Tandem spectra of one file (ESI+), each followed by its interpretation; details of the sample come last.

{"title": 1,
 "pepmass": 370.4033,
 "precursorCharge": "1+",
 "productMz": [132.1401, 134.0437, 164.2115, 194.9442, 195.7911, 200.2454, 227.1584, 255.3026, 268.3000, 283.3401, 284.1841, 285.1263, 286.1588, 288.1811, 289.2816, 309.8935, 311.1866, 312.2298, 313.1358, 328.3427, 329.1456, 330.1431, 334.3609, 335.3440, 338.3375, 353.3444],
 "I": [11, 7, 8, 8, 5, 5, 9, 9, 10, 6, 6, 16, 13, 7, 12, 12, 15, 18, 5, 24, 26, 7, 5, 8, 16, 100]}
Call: Ion formula probably C24H52NO+. A better scan would help confirm this. Some main peaks are unassigned, so the spectrum may be mixed. RT = 82.4 min

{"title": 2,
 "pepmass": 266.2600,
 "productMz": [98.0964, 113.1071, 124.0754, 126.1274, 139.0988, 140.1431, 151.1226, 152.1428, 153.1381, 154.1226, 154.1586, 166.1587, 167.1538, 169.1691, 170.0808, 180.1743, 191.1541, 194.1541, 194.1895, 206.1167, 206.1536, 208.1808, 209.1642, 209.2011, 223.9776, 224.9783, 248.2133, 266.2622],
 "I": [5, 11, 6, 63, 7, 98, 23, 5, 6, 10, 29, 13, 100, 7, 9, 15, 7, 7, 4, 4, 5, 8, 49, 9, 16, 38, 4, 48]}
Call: Low-mass fragments fit 169.1691 C10H21N2+, 167.1538 C10H19N2+, 166.1587 C11H20N+, 154.1586 C10H20N+, 153.1381 C9H17N2+, 152.1428 C10H18N+, 151.1226 C9H15N2+, 140.1431 C9H18N+, 126.1274 C8H16N+, 113.1071 C6H13N2+, 98.0964 C6H12N+. No confident formula. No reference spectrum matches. RT = 82.6 min

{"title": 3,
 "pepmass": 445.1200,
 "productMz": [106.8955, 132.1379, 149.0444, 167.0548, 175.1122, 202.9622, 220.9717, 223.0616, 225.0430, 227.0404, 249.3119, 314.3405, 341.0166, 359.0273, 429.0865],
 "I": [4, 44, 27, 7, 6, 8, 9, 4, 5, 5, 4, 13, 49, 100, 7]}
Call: Likely siloxane background ion. Confidence 0.95. RT = 82.5 min

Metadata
Organism or sample type: Homo sapiens
Instrument: LTQ Orbitrap Velos
Method: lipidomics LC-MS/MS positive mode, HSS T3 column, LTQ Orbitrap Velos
Treatment: mock infection
Material: primary human airway epithelial cells
Time: 0 h
Project: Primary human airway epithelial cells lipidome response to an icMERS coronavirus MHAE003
